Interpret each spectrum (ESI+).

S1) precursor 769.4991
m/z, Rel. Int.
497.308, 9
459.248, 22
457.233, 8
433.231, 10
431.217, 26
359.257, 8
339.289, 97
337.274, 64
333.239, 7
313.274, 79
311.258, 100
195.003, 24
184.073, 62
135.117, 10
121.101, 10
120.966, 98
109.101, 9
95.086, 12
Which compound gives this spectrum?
By mass alone: 135.117 C10H15+, 121.101 C9H13+, 109.101 C8H13+, 95.086 C7H11+. No formula scored well. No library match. RT = 2262 s

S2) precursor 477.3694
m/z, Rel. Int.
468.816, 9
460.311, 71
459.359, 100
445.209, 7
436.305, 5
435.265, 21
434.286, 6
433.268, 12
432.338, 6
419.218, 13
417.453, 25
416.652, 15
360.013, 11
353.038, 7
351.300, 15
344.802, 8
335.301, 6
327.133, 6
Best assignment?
Ion formula probably C28H49N2O4+. RT = 2273 s

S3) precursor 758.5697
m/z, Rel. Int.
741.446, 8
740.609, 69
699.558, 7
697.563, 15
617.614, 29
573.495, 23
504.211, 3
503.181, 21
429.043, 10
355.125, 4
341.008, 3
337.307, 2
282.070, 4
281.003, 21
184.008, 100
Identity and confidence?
Ion formula probably C42H81NO8P+. RT = 2394 s

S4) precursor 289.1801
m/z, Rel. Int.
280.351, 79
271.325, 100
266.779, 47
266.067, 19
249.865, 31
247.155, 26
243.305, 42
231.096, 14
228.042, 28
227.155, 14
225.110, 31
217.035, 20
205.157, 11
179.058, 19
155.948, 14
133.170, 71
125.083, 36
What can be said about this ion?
Ion formula probably C18H25O3+. Another ion of the same compound would help confirm this. Some main peaks are unassigned, so the spectrum may be mixed. RT = 2440 s

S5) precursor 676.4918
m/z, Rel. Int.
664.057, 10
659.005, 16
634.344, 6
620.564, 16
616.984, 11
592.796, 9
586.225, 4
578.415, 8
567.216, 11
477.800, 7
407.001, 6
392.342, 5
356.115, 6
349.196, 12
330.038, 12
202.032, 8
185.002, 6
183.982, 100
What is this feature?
Ion formula probably C36H71NO8P+. This scan alone may not settle the call. RT = 2244 s

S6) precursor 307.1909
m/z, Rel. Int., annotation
265.991, 3, 
251.046, 4, 
182.157, 2, 
149.023, 100, C8H5O3+ loss of C10H22O
123.116, 3, 
121.101, 2, 
121.028, 5, C7H5O2+ loss of C11H22O2
Best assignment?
Likely formula C18H26O4 ([M+H]+, ion C18H27O4+). Likely class: Benzene and substituted derivatives. (p = 0.98). RT = 2432 s.
Ranked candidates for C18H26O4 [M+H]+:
- Dipentyl phthalate, CCCCCOC(=O)c1ccccc1C(=O)OCCCCC, p=28%
- Decyl hydrogen phthalate, CCCCCCCCCCOC(=O)c1ccccc1C(=O)O, p=5%
- Monoisodecyl phthalate, CC(C)CCCCCCCOC(=O)c1ccccc1C(=O)O, p=4%
- 1-O-butyl 2-O-hexyl benzene-1,2-dicarboxylate, CCCCCCOC(=O)c1ccccc1C(=O)OCCCC, p=3%
- not listed, p=60%

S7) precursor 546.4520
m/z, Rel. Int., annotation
537.443, 9, 
529.423, 100, C34H57O4+ loss of NH3
528.493, 26, 
508.788, 10, 
502.238, 5, 
500.514, 4, 
491.107, 6, 
458.932, 8, 
450.336, 4, 
430.493, 5, 
427.357, 7, C29H47O2+ loss of C5H13NO2
405.957, 6, 
386.240, 5, 
360.390, 9, 
346.105, 12, 
345.184, 9, 
310.986, 10, 
278.891, 6, 
Best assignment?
Ion formula probably C34H60NO4+. (p = 0.53). RT = 2452 s

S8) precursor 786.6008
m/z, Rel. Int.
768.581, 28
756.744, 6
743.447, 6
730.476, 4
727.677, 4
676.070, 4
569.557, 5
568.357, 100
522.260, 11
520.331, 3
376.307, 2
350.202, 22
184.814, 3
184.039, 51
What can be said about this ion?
Ion formula probably C44H85NO8P+. RT = 2372 s

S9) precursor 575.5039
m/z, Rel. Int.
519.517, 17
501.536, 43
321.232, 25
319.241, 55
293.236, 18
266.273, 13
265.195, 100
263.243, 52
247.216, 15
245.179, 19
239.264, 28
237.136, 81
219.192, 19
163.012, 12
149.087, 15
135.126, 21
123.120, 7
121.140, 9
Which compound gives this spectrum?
Ion formula probably C37H67O4+. This scan alone may not settle the call. RT = 2380 s

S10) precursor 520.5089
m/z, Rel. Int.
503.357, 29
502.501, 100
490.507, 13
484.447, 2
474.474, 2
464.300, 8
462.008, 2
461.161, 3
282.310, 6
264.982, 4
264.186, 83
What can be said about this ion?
Ion formula probably C34H66NO2+. RT = 2252 s

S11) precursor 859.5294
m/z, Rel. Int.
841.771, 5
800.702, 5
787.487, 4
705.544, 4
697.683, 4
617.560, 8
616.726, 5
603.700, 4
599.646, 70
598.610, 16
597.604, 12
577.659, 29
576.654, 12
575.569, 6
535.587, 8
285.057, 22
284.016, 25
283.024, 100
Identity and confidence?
A weak lead: PI 34:1, C43H81O13P, [M+Na]+. RT = 2421 s

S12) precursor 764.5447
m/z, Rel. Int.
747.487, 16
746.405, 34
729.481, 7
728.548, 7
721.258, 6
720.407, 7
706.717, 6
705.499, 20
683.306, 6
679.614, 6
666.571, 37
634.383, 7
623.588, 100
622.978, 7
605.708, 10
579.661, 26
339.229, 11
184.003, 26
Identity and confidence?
Ion formula probably C40H79NO10P+. RT = 2253 s

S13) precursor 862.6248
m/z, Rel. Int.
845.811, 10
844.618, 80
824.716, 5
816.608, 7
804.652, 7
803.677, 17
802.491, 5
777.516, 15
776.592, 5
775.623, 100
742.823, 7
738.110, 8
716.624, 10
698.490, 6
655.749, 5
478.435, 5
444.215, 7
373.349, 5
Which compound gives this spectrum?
Ion formula probably C46H88NO13+. RT = 2230 s

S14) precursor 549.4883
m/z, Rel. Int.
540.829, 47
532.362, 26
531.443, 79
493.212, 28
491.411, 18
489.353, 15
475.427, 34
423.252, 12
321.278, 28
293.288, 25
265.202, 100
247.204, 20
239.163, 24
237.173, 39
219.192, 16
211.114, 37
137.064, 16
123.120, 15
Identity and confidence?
Ion formula C35H65O4+; adduct and structure open. This scan alone may not settle the call. RT = 2259 s

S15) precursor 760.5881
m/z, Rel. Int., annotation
743.571, 2, 
742.585, 31, 
619.524, 100, C39H72O3P+ loss of C3H11NO5
601.540, 7, 
575.501, 4, C37H67O4+ loss of C5H16NO4P
522.406, 5, 
505.164, 2, 
496.385, 3, 
280.942, 3, 
184.003, 66, 
Best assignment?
Ion formula probably C42H83NO8P+. This scan alone may not settle the call. (p = 0.73). RT = 2298 s

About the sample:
Organism: Homo sapiens
Instrument: LTQ Orbitrap Velos
Run details: treatment: pandemic H1N1 influenza virus (Cal04); method: lipidomics LC-MS/MS, positive mode, C18 column, LTQ Orbitrap Velos; extract: MPLEx chloroform/methanol, organic phase (lipids); material: cultured lung cells, lipid extract; time: 12 h; strain: Calu-3
Dataset: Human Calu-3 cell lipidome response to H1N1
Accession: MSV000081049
